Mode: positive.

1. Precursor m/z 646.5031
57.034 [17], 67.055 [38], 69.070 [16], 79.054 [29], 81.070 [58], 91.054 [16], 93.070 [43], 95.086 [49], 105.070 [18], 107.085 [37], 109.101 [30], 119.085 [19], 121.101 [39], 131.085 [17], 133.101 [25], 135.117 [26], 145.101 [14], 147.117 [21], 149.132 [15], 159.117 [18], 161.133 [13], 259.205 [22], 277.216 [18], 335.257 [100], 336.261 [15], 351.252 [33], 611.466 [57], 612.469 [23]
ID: Tentative composition C39H68NO6+. CE 28.
Peaks:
m/z 57.034 C3H5O+
m/z 67.055 C5H7+
m/z 69.070 C5H9+
m/z 79.054 C6H7+
m/z 81.070 C6H9+
m/z 91.054 C7H7+
m/z 93.070 C7H9+
m/z 95.086 C7H11+
m/z 105.070 C8H9+
m/z 107.085 C8H11+
m/z 109.101 C8H13+
m/z 119.085 C9H11+
m/z 121.101 C9H13+
m/z 131.085 C10H11+
m/z 133.101 C10H13+
m/z 135.117 C10H15+
m/z 145.101 C11H13+
m/z 147.117 C11H15+
m/z 149.132 C11H17+
m/z 159.117 C12H15+
m/z 161.133 C12H17+
m/z 259.205 C18H27O+
m/z 277.216 C18H29O2+
m/z 335.257 C21H35O3+
m/z 351.252 C21H35O4+
m/z 611.466 C39H63O5+

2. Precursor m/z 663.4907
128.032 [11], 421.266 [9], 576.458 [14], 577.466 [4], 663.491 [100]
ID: Tentatively Topostin D (D640), CCCCCCCCCCCCCC(CC(=O)NCC(=O)NC(CO)C(=O)O)OC(=O)CCCCCCCCCCCC(C)C or a related isomer (C36H68N2O7, [M+Na]+). Likely class: Carboxylic acids and derivatives. (p = 0.52). CE 28.
Peaks:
m/z 128.032 C3H7NNaO3+
m/z 421.266 C21H38N2NaO5+
m/z 576.458 C33H63NNaO5+
m/z 663.491 C36H68N2NaO7+ (precursor)
Structure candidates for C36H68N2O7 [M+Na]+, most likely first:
CC(C)CCCCCCCCCCCC(=O)OC(CCCCCCCCCCC(C)C)CC(=O)NCC(=O)NC(CO)C(=O)O 0.30
NAGlySer 15:0/16:0, CCCCCCCCCCCCCCC(=O)OC(CCCCCCCC)CCCCCCC(=O)NCC(=O)NC(CO)C(=O)O 0.15
Topostin D (D640), CCCCCCCCCCCCCC(CC(=O)NCC(=O)NC(CO)C(=O)O)OC(=O)CCCCCCCCCCCC(C)C 0.12
not listed 0.43

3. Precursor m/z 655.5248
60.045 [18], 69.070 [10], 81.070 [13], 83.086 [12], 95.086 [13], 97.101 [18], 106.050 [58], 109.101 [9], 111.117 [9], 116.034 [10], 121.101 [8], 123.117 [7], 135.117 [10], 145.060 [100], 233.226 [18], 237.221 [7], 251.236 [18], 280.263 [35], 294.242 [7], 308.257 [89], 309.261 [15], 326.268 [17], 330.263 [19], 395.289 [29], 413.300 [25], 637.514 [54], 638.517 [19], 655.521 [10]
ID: Ion C37H71N2O7+, likely [M+H]+ of C37H70N2O7; structure open. (p = 0.97). CE 28.
Peaks:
m/z 60.045 C2H6NO+
m/z 69.070 C5H9+
m/z 81.070 C6H9+
m/z 83.086 C6H11+
m/z 95.086 C7H11+
m/z 97.101 C7H13+
m/z 106.050 C3H8NO3+
m/z 109.101 C8H13+
m/z 111.117 C8H15+
m/z 116.034 C4H6NO3+
m/z 121.101 C9H13+
m/z 123.117 C9H15+
m/z 135.117 C10H15+
m/z 145.060 C5H9N2O3+
m/z 233.226 C17H29+
m/z 237.221 C16H29O+
m/z 251.236 C17H31O+
m/z 280.263 C18H34NO+
m/z 294.242 C18H32NO2+
m/z 308.257 C19H34NO2+
m/z 326.268 C19H36NO3+
m/z 330.263 C18H36NO4+
m/z 395.289 C22H39N2O4+
m/z 413.300 C22H41N2O5+
m/z 637.514 C37H69N2O6+
m/z 655.521 C37H71N2O7+ (precursor)
Structure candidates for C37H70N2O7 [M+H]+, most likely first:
CC(C)CCCCCCCCCCCC(=O)OC(CCCCCCCCCCCC(C)C)CC(=O)NCC(=O)NC(CO)C(=O)O 0.30
NAGlySer 15:0/17:0, CCCCCCCCCCCCCCC(=O)OC(CCCCCCCC)CCCCCCCC(=O)NCC(=O)NC(CO)C(=O)O 0.03
not listed 0.67

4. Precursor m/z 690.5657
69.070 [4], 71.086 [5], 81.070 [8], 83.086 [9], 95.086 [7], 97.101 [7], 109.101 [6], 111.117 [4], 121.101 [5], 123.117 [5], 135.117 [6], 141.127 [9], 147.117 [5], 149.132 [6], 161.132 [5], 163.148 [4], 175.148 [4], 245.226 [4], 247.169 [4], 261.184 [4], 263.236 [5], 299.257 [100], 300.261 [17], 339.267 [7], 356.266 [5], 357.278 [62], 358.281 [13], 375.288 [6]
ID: Ion C42H76NO6+, likely [M+NH4]+ of C42H72O6; structure open. (p = 0.75). CE 28.
Peaks:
m/z 69.070 C5H9+
m/z 71.086 C5H11+
m/z 81.070 C6H9+
m/z 83.086 C6H11+
m/z 95.086 C7H11+
m/z 97.101 C7H13+
m/z 109.101 C8H13+
m/z 111.117 C8H15+
m/z 121.101 C9H13+
m/z 123.117 C9H15+
m/z 135.117 C10H15+
m/z 141.127 C9H17O+
m/z 147.117 C11H15+
m/z 149.132 C11H17+
m/z 161.132 C12H17+
m/z 163.148 C12H19+
m/z 175.148 C13H19+
m/z 245.226 C18H29+
m/z 247.169 C16H23O2+
m/z 261.184 C17H25O2+
m/z 263.236 C18H31O+
m/z 299.257 C18H35O3+
m/z 339.267 C24H35O+
m/z 357.278 C24H37O2+
m/z 375.288 C24H39O3+

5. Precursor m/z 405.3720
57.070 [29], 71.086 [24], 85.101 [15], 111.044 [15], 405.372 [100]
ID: Tentatively 5-henicosylbenzene-1,3-diol, CCCCCCCCCCCCCCCCCCCCCc1cc(O)cc(O)c1 or a related isomer (C27H48O2, [M+H]+). Likely class: Phenols. (p = 0.61). CE 28.
Peaks:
m/z 57.070 C4H9+
m/z 71.086 C5H11+
m/z 85.101 C6H13+
m/z 111.044 C6H7O2+
m/z 405.372 C27H49O2+ (precursor)
Structure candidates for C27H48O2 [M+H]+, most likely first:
5-henicosylbenzene-1,3-diol, CCCCCCCCCCCCCCCCCCCCCc1cc(O)cc(O)c1 0.61
4-henicosoxyphenol, CCCCCCCCCCCCCCCCCCCCCOc1ccc(O)cc1 0.03
not listed 0.36

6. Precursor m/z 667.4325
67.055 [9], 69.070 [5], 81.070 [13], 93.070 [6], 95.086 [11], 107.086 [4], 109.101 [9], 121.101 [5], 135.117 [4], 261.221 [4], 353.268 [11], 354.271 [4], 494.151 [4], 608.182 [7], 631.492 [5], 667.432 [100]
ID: Tentative composition C39H64KO6+. CE 28.
Peaks:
m/z 67.055 C5H7+
m/z 69.070 C5H9+
m/z 81.070 C6H9+
m/z 93.070 C7H9+
m/z 95.086 C7H11+
m/z 107.086 C8H11+
m/z 109.101 C8H13+
m/z 121.101 C9H13+
m/z 135.117 C10H15+
m/z 261.221 C18H29O+
m/z 353.268 C21H37O4+
m/z 667.432 C39H64KO6+ (precursor)

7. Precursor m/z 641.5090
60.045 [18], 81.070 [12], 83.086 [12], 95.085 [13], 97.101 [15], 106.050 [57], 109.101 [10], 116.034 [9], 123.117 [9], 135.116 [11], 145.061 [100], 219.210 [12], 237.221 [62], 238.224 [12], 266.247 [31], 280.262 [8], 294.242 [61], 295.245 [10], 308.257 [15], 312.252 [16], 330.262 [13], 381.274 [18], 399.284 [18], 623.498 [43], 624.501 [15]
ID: Ion C36H69N2O7+, likely [M+H]+ of C36H68N2O7; structure open. Likely class: Carboxylic acids and derivatives. (p = 0.97). CE 28.
Peaks:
m/z 60.045 C2H6NO+
m/z 81.070 C6H9+
m/z 83.086 C6H11+
m/z 95.085 C7H11+
m/z 97.101 C7H13+
m/z 106.050 C3H8NO3+
m/z 109.101 C8H13+
m/z 116.034 C4H6NO3+
m/z 123.117 C9H15+
m/z 135.116 C10H15+
m/z 145.061 C5H9N2O3+
m/z 219.210 C16H27+
m/z 237.221 C16H29O+
m/z 266.247 C17H32NO+
m/z 294.242 C18H32NO2+
m/z 312.252 C18H34NO3+
m/z 381.274 C21H37N2O4+
m/z 623.498 C36H67N2O6+
Structure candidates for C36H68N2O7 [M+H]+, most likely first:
CC(C)CCCCCCCCCCCC(=O)OC(CCCCCCCCCCC(C)C)CC(=O)NCC(=O)NC(CO)C(=O)O 0.10
Topostin D (D640), CCCCCCCCCCCCCC(CC(=O)NCC(=O)NC(CO)C(=O)O)OC(=O)CCCCCCCCCCCC(C)C 0.08
not listed 0.82

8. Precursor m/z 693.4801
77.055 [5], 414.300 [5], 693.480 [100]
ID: Tentatively CCCC(C)CCCCCCCCCC(CC(=O)NCC(=O)NC(CO)C(=O)O)OC(=O)CCCCCCCCCCCC(C)C or a related isomer (C37H70N2O7, [M+K]+). Another ion of the same compound would help confirm this. (p = 0.52). CE 28.
Peaks:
m/z 414.300 C24H43KN2O+•
m/z 693.480 C37H70KN2O7+ (precursor)

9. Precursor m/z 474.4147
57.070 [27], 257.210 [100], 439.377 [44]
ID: Ion C27H56NO5+, likely [M+NH4]+ of C27H52O5; structure open. Likely class: Glycerolipids. (p = 0.81). CE 28.
Peaks:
m/z 57.070 C4H9+
m/z 257.210 C15H29O3+
m/z 439.377 C27H51O4+

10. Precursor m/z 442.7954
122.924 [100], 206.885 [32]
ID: Likely inorganic or metal-containing ion. (p = 0.80). CE 28.

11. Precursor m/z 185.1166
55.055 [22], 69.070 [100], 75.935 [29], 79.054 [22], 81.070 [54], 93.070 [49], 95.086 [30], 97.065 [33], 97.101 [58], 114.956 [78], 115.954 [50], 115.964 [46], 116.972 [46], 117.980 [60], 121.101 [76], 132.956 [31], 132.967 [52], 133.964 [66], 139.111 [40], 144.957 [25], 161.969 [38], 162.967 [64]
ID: Tentative composition C10H17O3+. May be an in-source fragment. Some main peaks are unassigned, so the spectrum may be mixed. CE 28.

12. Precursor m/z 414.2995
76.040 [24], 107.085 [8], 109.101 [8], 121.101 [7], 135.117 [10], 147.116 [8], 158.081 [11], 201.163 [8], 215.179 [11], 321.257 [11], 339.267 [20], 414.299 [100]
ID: [M+H-2H2O]+ of C26H43NO5; best candidate, uncertain: Glycoursodeoxycholic acid, CC(CCC(=O)NCC(=O)O)C1CCC2C3C(O)CC4CC(O)CCC4(C)C3CCC12C. Likely class: Steroids and steroid derivatives. (p = 0.53). CE 28.
Peaks:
m/z 76.040 C2H6NO2+
m/z 107.085 C8H11+
m/z 109.101 C8H13+
m/z 121.101 C9H13+
m/z 135.117 C10H15+
m/z 147.116 C11H15+
m/z 158.081 C7H12NO3+
m/z 201.163 C15H21+
m/z 215.179 C16H23+
m/z 321.257 C24H33+
m/z 339.267 C24H35O+
m/z 414.299 C26H40NO3+ (precursor)
Structure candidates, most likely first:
Glycoursodeoxycholic acid, CC(CCC(=O)NCC(=O)O)C1CCC2C3C(O)CC4CC(O)CCC4(C)C3CCC12C as [M+H-2H2O]+ 0.53
Glycohyodeoxycholic acid, CC(CCC(=O)NCC(=O)O)C1CCC2C3CC(O)C4CC(O)CCC4(C)C3CCC12C as [M+H-2H2O]+ 0.07
CC(CCC(=O)NCC(=O)O)C1CCC2C3CC=C4CC(O)CCC4(C)C3CCC12C as [M+H-H2O]+ 0.04
glycodeoxycholic acid, CC(CCC(=O)NCC(=O)O)C1CCC2C3CCC4CC(O)CCC4(C)C3CC(O)C12C as [M+H-2H2O]+ 0.03
not listed 0.33

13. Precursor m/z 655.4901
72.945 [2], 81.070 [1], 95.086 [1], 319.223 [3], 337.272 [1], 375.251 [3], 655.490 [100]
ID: Ion C39H68NaO6+, likely [M+Na]+ of C39H68O6; structure open. (p = 0.74). CE 28.
Peaks:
m/z 81.070 C6H9+
m/z 95.086 C7H11+
m/z 319.223 C18H32NaO3+
m/z 337.272 C19H38NaO3+
m/z 375.251 C21H36NaO4+
m/z 655.490 C39H68NaO6+ (precursor)

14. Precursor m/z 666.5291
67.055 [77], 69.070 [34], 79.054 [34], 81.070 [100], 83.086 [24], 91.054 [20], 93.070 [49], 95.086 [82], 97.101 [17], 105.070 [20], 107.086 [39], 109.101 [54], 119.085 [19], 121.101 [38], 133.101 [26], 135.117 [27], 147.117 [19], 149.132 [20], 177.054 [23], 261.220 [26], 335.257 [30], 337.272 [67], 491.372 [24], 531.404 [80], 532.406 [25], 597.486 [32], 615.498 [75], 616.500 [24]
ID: Tentative composition C39H72NO7+. (p = 0.56). CE 28.
Peaks:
m/z 67.055 C5H7+
m/z 69.070 C5H9+
m/z 79.054 C6H7+
m/z 81.070 C6H9+
m/z 83.086 C6H11+
m/z 91.054 C7H7+
m/z 93.070 C7H9+
m/z 95.086 C7H11+
m/z 97.101 C7H13+
m/z 105.070 C8H9+
m/z 107.086 C8H11+
m/z 109.101 C8H13+
m/z 119.085 C9H11+
m/z 121.101 C9H13+
m/z 133.101 C10H13+
m/z 135.117 C10H15+
m/z 147.117 C11H15+
m/z 149.132 C11H17+
m/z 177.054 C10H9O3+
m/z 261.220 C18H29O+
m/z 491.372 C30H51O5+

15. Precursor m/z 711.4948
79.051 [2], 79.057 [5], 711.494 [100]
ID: Tentative composition C42H72KO6+. Another ion of the same compound would help confirm this. CE 28.
